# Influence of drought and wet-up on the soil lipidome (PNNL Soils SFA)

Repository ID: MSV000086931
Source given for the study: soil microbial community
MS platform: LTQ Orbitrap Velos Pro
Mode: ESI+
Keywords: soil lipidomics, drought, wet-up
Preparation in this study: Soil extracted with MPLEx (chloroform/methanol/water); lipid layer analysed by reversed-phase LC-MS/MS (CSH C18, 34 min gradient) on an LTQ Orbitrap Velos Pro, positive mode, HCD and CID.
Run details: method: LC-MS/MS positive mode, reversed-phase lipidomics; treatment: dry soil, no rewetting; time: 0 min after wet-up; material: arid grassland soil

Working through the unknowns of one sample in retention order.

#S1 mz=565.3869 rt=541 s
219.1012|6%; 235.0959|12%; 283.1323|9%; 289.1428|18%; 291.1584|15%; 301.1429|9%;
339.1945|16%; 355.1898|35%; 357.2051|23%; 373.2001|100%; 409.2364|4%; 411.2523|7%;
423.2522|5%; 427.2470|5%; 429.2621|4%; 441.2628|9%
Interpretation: Ion formula probably C36H53O5+. Class: Prenol lipids. Confidence 0.88.
Assigned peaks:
- m/z 219.1012 C13H15O3+
- m/z 235.0959 C13H15O4+
- m/z 283.1323 C18H19O3+
- m/z 289.1428 C17H21O4+
- m/z 291.1584 C17H23O4+
- m/z 301.1429 C18H21O4+
- m/z 339.1945 C22H27O3+
- m/z 355.1898 C22H27O4+
- m/z 357.2051 C22H29O4+
- m/z 373.2001 C22H29O5+
- m/z 409.2364 C26H33O4+
- m/z 411.2523 C26H35O4+
- m/z 423.2522 C27H35O4+
- m/z 427.2470 C26H35O5+
- m/z 429.2621 C26H37O5+
- m/z 441.2628 C27H37O5+

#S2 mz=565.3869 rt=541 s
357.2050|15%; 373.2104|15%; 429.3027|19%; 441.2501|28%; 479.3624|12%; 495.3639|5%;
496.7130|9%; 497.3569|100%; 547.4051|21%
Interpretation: Ion formula probably C36H53O5+. This scan alone may not settle the call. Much of the strong signal is not assigned to this ion.

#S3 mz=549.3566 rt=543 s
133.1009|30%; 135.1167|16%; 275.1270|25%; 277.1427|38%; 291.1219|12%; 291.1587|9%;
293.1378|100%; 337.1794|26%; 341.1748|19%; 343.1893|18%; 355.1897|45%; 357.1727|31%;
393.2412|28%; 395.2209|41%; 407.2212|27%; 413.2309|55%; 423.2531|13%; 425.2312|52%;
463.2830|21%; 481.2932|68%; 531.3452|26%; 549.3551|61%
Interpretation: Ion formula probably C36H45N4O+. This scan alone may not settle the call. Confidence 0.76.
Assigned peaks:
- m/z 133.1009 C10H13+
- m/z 135.1167 C10H15+
- m/z 275.1270 C17H15N4+
- m/z 277.1427 C17H17N4+
- m/z 291.1219 C17H15N4O+
- m/z 291.1587 C18H19N4+
- m/z 293.1378 C17H17N4O+
- m/z 341.1748 C22H21N4+
- m/z 343.1893 C22H23N4+
- m/z 355.1897 C23H23N4+
- m/z 395.2209 C26H27N4+
- m/z 407.2212 C27H27N4+
- m/z 413.2309 C26H29N4O+
- m/z 423.2531 C28H31N4+
- m/z 425.2312 C27H29N4O+
- m/z 463.2830 C31H35N4+ (loss of C5H10O)
- m/z 481.2932 C31H37N4O+ (loss of C5H8)
- m/z 531.3452 C36H43N4+ (loss of H2O)
- m/z 549.3551 precursor

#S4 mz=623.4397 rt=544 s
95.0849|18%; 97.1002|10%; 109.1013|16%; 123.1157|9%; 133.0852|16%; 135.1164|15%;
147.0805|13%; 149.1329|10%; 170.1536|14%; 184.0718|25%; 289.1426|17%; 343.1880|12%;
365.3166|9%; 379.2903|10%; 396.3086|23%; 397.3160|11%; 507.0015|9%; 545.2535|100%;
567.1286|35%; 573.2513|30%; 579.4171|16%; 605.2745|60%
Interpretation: Small ions: 170.1536 C10H20NO+, 135.1164 C10H15+, 123.1157 C9H15+, 109.1013 C8H13+, 97.1002 C7H13+, 95.0849 C7H11+.

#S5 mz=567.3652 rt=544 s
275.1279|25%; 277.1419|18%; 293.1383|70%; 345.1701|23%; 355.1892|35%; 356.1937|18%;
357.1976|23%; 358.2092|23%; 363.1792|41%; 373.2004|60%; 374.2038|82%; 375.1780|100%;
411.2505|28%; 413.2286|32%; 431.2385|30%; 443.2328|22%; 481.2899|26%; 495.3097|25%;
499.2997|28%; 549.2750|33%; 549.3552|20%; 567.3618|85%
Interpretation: Precursor loses H2O to 549.3552. Tentative formulas, best first: C33H52NaO6+ (87% of fragment height).

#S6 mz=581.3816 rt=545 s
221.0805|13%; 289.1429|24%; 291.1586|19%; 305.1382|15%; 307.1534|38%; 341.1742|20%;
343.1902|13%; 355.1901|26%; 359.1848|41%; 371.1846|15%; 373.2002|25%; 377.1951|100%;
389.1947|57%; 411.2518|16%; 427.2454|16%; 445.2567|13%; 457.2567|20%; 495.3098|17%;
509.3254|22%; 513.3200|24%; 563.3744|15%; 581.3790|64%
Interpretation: Ion formula probably C36H53O6+. Confidence 0.88.
Assigned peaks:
- m/z 221.0805 C12H13O4+
- m/z 289.1429 C17H21O4+
- m/z 291.1586 C17H23O4+
- m/z 305.1382 C17H21O5+
- m/z 307.1534 C17H23O5+
- m/z 341.1742 C21H25O4+
- m/z 343.1902 C21H27O4+
- m/z 355.1901 C22H27O4+
- m/z 359.1848 C21H27O5+
- m/z 371.1846 C22H27O5+
- m/z 373.2002 C22H29O5+
- m/z 377.1951 C21H29O6+
- m/z 389.1947 C22H29O6+
- m/z 411.2518 C26H35O4+
- m/z 427.2454 C26H35O5+
- m/z 445.2567 C26H37O6+
- m/z 457.2567 C27H37O6+
- m/z 495.3098 C31H43O5+ (loss of C5H10O)
- m/z 509.3254 C32H45O5+ (loss of C4H8O)
- m/z 513.3200 C31H45O6+ (loss of C5H8)
- m/z 581.3790 precursor

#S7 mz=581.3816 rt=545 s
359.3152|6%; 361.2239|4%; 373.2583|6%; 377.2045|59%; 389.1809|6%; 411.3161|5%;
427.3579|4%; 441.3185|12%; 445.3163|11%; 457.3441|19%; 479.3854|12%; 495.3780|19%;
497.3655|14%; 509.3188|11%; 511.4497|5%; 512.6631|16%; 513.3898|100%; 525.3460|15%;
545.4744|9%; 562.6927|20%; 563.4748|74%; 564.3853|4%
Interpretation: Ion formula probably C36H53O6+. This scan alone may not settle the call. Much of the strong signal is not assigned to this ion.

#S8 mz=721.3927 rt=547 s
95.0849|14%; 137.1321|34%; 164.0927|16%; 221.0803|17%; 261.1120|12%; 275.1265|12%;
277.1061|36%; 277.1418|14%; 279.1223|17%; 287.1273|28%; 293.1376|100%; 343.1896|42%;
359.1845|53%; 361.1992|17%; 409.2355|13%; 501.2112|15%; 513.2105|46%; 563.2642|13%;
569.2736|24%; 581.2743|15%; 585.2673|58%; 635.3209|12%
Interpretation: Tentative formulas, best first: C42H57O10+ (96% of fragment height). The first would be C42H56O10 as [M+H]+. Under C42H57O10+: peaks explained: 635.3209 C37H47O9+, 585.2673 C32H41O10+, 581.2743 C33H41O9+, 569.2736 C32H41O9+, 563.2642 C33H39O8+, 513.2105 C28H33O9+, 501.2112 C27H33O9+, 409.2355 C26H33O4+, 361.1992 C21H29O5+, 359.1845 C21H27O5+, 343.1896 C21H27O4+, 293.1376 C16H21O5+, 287.1273 C17H19O4+, 279.1223 C15H19O5+, 277.1418 C16H21O4+, 277.1061 C15H17O5+, 275.1265 C16H19O4+, 261.1120 C15H17O4+, 221.0803 C12H13O4+, 137.1321 C10H17+, 95.0849 C7H11+.

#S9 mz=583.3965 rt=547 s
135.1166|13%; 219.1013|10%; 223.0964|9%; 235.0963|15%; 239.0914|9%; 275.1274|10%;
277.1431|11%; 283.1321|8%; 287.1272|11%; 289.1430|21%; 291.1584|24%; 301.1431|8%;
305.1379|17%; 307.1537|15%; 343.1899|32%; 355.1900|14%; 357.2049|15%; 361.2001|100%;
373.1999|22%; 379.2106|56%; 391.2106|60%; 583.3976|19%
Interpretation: Ion C36H55O6+, likely [M+H]+ of C36H54O6; structure open. Confidence 0.88.
Assigned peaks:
- m/z 135.1166 C10H15+
- m/z 219.1013 C13H15O3+
- m/z 223.0964 C12H15O4+
- m/z 235.0963 C13H15O4+
- m/z 239.0914 C12H15O5+
- m/z 275.1274 C16H19O4+
- m/z 277.1431 C16H21O4+
- m/z 283.1321 C18H19O3+
- m/z 287.1272 C17H19O4+
- m/z 289.1430 C17H21O4+
- m/z 291.1584 C17H23O4+
- m/z 301.1431 C18H21O4+
- m/z 305.1379 C17H21O5+
- m/z 307.1537 C17H23O5+
- m/z 343.1899 C21H27O4+
- m/z 355.1900 C22H27O4+
- m/z 357.2049 C22H29O4+
- m/z 361.2001 C21H29O5+
- m/z 373.1999 C22H29O5+
- m/z 379.2106 C21H31O6+
- m/z 391.2106 C22H31O6+
- m/z 583.3976 precursor

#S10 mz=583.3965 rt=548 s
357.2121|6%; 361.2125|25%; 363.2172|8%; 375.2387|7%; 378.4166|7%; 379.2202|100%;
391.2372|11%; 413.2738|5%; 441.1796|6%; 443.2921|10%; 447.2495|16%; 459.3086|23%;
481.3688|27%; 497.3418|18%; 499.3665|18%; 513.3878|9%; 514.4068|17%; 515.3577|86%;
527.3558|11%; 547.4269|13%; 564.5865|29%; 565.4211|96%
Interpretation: Composition C36H55O6+; not identified further. This scan alone may not settle the call. Much of the strong signal is not assigned to this ion.

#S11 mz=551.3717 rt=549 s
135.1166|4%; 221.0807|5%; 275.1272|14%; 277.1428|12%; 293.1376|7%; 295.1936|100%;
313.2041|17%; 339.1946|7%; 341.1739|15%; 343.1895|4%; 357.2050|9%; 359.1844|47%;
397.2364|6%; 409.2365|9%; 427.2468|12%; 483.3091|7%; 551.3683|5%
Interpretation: Ion formula probably C35H51O5+. Much of the strong signal is not assigned to this ion.

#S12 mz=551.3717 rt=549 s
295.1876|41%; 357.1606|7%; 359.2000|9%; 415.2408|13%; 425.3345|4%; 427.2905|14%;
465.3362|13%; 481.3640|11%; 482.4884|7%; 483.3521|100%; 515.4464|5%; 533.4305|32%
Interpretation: Ion formula probably C35H51O5+. This scan alone may not settle the call. Much of the strong signal is not assigned to this ion.

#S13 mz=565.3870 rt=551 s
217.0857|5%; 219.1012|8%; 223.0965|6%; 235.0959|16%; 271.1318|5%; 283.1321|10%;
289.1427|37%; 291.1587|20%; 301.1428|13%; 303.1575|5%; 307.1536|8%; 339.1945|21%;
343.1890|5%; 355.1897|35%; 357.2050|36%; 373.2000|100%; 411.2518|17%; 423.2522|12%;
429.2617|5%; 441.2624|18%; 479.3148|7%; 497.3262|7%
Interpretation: Ion formula probably C36H53O5+. Class: Prenol lipids. Confidence 0.88.
Assigned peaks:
- m/z 217.0857 C13H13O3+
- m/z 219.1012 C13H15O3+
- m/z 223.0965 C12H15O4+
- m/z 235.0959 C13H15O4+
- m/z 271.1318 C17H19O3+
- m/z 283.1321 C18H19O3+
- m/z 289.1427 C17H21O4+
- m/z 291.1587 C17H23O4+
- m/z 301.1428 C18H21O4+
- m/z 303.1575 C18H23O4+
- m/z 307.1536 C17H23O5+
- m/z 339.1945 C22H27O3+
- m/z 343.1890 C21H27O4+
- m/z 355.1897 C22H27O4+
- m/z 357.2050 C22H29O4+
- m/z 373.2000 C22H29O5+
- m/z 411.2518 C26H35O4+
- m/z 423.2522 C27H35O4+
- m/z 429.2617 C26H37O5+
- m/z 441.2624 C27H37O5+
- m/z 479.3148 C31H43O4+ (loss of C5H10O)
- m/z 497.3262 C31H45O5+ (loss of C5H8)

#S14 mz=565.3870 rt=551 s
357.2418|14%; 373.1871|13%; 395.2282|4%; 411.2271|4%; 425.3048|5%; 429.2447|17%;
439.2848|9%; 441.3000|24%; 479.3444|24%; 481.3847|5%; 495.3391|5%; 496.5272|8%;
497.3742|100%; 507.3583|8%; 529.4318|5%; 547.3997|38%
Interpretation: Ion formula probably C36H53O5+. This scan alone may not settle the call.

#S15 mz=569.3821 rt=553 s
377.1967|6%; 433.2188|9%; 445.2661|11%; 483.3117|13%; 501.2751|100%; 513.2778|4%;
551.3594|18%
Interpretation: Composition C35H53O6+; not identified further. This scan alone may not settle the call. Much of the strong signal is not assigned to this ion.

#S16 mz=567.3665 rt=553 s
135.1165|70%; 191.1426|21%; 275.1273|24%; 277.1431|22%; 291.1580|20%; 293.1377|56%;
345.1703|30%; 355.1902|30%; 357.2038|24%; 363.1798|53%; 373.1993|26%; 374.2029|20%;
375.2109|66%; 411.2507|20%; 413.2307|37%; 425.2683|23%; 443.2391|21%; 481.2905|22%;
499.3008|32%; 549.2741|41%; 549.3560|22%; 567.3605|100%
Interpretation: Precursor loses H2O to 549.3560. Small ions: 135.1165 C10H15+.

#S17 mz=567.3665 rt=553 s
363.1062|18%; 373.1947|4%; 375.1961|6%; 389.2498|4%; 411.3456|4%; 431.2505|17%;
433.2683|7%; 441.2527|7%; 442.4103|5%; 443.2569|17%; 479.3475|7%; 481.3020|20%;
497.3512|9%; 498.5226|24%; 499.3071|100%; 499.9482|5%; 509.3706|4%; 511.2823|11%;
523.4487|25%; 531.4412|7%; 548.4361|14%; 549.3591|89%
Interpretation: Ion formula probably C35H51O6+. This scan alone may not settle the call.

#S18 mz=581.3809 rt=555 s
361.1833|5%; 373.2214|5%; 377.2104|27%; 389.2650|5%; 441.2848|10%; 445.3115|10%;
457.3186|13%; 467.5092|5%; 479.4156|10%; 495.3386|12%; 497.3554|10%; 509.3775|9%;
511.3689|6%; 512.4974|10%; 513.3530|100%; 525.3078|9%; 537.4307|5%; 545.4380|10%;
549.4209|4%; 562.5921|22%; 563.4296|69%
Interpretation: Ion formula probably C36H53O6+. This scan alone may not settle the call.

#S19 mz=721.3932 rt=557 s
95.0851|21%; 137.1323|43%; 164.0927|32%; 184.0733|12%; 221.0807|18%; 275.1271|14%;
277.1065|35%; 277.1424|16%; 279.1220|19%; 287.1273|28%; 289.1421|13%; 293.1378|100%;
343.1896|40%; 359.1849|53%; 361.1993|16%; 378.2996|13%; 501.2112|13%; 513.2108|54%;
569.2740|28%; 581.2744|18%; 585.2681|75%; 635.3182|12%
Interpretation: Tentative formulas, best first: C42H57O10+ (91% of fragment height). The first would be C42H56O10 as [M+H]+. Under C42H57O10+: fragment formulas: 635.3182 C37H47O9+, 585.2681 C32H41O10+, 581.2744 C33H41O9+, 569.2740 C32H41O9+, 513.2108 C28H33O9+, 501.2112 C27H33O9+, 361.1993 C21H29O5+, 359.1849 C21H27O5+, 343.1896 C21H27O4+, 293.1378 C16H21O5+, 289.1421 C17H21O4+, 287.1273 C17H19O4+, 279.1220 C15H19O5+, 277.1424 C16H21O4+, 277.1065 C15H17O5+, 275.1271 C16H19O4+, 221.0807 C12H13O4+, 137.1323 C10H17+, 95.0851 C7H11+.

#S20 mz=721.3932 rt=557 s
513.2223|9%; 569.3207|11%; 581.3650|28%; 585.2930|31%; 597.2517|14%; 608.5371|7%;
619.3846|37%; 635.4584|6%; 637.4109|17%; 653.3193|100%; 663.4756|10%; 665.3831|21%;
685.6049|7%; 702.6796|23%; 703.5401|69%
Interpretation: Ion formula probably C43H53N4O6+.

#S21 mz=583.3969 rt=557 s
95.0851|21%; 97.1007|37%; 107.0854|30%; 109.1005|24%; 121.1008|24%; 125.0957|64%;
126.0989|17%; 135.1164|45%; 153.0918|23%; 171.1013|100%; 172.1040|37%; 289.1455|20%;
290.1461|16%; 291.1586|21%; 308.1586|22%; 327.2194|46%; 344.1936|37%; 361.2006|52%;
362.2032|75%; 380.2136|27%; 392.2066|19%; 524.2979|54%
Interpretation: Ion formula probably C36H55O6+.

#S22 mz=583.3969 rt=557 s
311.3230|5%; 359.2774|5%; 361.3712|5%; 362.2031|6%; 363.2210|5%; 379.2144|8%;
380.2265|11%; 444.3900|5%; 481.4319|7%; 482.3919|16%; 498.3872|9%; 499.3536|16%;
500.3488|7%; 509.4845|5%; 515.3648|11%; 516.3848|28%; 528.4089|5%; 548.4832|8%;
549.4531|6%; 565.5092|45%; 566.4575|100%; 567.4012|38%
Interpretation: Composition C36H55O6+; not identified further. This scan alone may not settle the call. Much of the strong signal is not assigned to this ion.
